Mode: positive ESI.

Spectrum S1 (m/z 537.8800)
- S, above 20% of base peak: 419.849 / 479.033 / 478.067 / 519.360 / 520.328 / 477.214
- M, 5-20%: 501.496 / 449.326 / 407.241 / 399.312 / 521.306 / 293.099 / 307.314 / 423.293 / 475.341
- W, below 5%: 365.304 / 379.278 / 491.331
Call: Reads as inorganic or metal-containing ion. This scan alone may not settle the call. Confidence 0.78. RT 11.3 min.

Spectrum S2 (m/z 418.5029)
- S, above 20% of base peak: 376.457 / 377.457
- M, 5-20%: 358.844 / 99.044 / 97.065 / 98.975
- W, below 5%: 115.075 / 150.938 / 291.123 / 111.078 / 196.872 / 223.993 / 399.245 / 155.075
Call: Losses from the precursor: C3H6 to 376.457. Small ions: 99.044 C5H7O2+, 97.065 C6H9O+. RT 11.4 min.

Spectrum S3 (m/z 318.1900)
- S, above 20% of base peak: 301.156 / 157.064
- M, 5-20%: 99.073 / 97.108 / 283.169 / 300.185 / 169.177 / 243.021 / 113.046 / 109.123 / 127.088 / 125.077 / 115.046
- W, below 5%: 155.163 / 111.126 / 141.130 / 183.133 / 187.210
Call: Ion formula C15H28NO6+; adduct and structure open. This scan alone may not settle the call. Some main peaks are unassigned, so the spectrum may be mixed. RT 11.4 min.

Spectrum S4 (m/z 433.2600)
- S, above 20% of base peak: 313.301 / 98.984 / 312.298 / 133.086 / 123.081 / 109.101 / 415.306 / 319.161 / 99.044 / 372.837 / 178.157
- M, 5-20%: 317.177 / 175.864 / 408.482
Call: Small ions: 133.086 C6H13O3+, 123.081 C8H11O+, 109.101 C8H13+, 99.044 C5H7O2+. Often a marker: 133.086 (polyethylene glycol unit); isomers are possible. RT 11.4 min.

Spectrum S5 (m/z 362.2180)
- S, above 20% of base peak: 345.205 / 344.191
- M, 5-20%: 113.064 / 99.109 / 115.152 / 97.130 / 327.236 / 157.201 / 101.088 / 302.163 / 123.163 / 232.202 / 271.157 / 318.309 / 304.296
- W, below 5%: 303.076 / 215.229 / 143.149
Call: Best ion formula, uncertain: C17H32NO7+. This scan alone may not settle the call. RT 11.4 min.

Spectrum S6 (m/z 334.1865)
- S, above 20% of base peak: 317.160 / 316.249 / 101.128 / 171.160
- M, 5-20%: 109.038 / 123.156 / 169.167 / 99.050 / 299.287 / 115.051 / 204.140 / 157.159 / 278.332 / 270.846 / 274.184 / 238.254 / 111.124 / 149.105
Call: Losses from the precursor: NH3 to 317.160. Small ions: 157.159 C10H21O+. RT 11.5 min.

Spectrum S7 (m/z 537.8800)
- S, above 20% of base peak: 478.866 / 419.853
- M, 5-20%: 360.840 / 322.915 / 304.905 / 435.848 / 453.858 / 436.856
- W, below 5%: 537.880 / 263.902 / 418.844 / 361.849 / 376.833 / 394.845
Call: Reads as inorganic or metal-containing ion. Confidence 0.80. RT 11.5 min.

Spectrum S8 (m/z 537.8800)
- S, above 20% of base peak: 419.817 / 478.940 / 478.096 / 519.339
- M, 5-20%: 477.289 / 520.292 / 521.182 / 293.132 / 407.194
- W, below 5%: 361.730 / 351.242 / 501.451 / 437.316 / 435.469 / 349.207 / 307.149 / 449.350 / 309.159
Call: Reads as inorganic or metal-containing ion. This scan alone may not settle the call. Confidence 0.78. RT 11.5 min.

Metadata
Species: Homo sapiens
Acquired on: LTQ Velos ETD
Study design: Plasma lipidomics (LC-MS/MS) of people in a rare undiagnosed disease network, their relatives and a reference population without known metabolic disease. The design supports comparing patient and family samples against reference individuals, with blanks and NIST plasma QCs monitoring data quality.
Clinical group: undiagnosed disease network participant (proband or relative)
Method: LC-MS/MS lipidomics positive mode
Material: blood plasma
Project: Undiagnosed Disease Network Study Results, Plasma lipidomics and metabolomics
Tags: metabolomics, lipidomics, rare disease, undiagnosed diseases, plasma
